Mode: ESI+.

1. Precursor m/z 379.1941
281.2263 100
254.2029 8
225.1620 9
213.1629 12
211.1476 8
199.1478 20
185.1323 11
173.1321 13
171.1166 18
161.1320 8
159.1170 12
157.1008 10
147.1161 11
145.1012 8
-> Peaks explained: 281.2263 C21H29+, 199.1478 C15H19+, 173.1321 C13H17+, 171.1166 C13H15+. Best ion formula, uncertain: C21H31O4S+. Elutes at 9.6 min.

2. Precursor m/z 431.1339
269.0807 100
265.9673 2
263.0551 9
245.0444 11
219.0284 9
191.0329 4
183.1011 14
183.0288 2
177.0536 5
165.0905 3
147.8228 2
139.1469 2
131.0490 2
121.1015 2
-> Peaks explained: 269.0807 C16H13O4+, 263.0551 C13H11O6+, 245.0444 C13H9O5+, 183.1011 C10H15O3+. Tentatively Ononin, COc1ccc(-c2coc3cc(OC4OC(CO)C(O)C(O)C4O)ccc3c2=O)cc1 or a related isomer (C22H22O9, [M+H]+). Elutes at 9.7 min.
Possible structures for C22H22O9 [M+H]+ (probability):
- 0.17 Ononin, COc1ccc(-c2coc3cc(OC4OC(CO)C(O)C(O)C4O)ccc3c2=O)cc1
- 0.83 other

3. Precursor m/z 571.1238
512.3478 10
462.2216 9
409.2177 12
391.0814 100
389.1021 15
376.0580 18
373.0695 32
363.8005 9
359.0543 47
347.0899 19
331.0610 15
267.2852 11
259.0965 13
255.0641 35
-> Best ion formula, uncertain: C31H23O11+. This ion alone may not settle the call. Elutes at 9.7 min.

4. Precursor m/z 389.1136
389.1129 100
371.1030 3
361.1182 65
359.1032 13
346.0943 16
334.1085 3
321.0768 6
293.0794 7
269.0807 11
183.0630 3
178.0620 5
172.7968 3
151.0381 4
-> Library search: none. No confident formula. Losses from the precursor: CO to 361.1182. Low-mass fragments fit 151.0381 C8H7O3+. Elutes at 9.6 min.

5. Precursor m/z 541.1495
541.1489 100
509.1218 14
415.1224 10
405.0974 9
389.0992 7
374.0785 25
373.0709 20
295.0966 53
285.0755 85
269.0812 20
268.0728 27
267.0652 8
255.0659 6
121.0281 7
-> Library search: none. No confident formula. Losses from the precursor: CH4O to 509.1218. Elutes at 9.6 min.

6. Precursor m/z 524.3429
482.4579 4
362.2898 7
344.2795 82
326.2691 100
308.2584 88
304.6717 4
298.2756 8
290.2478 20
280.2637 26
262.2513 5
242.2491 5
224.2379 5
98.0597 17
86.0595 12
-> Main product ions: 362.2898 C19H40NO5+, 98.0597 C5H8NO+, 86.0595 C4H8NO+. C25H50NO10+; most likely C25H49NO10 as [M+H]+. No structure assigned. Elutes at 9.7 min.

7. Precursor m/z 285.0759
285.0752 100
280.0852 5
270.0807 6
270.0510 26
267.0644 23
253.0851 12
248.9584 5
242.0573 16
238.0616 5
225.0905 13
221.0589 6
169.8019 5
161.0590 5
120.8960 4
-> Tentatively Acacetin, COc1ccc(-c2cc(=O)c3c(O)cc(O)cc3o2)cc1 or a related isomer (C16H12O5, [M+H]+). A better scan would help confirm this. Elutes at 9.7 min.
Possible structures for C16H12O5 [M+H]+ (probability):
- 0.19 Acacetin, COc1ccc(-c2cc(=O)c3c(O)cc(O)cc3o2)cc1
- 0.07 Genkwanin, COc1cc(O)c2c(=O)cc(-c3ccc(O)cc3)oc2c1
- 0.74 other

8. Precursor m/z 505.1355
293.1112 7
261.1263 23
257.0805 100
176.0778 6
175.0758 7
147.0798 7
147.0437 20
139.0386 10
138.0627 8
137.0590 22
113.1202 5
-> Best ion formula, uncertain: C24H25O12+. This ion alone may not settle the call. Elutes at 9.6 min.

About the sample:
Species: Sorghum bicolor
Mass spectrometer: Orbitrap Fusion
Preparation in this study: Roots ground under dry ice, methanol-chloroform-water extraction, polar phase concentrated 5x; Acquity HSS T3 UPLC, water/acetonitrile with formic acid, Orbitrap Fusion, positive ESI, data-dependent HCD MS2.
Study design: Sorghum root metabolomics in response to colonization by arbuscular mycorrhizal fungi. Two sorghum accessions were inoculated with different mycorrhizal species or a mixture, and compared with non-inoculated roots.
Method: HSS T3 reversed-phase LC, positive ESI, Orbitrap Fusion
Material: root
Strain: accession PI56
Study: Sorghum Root Metabolomics
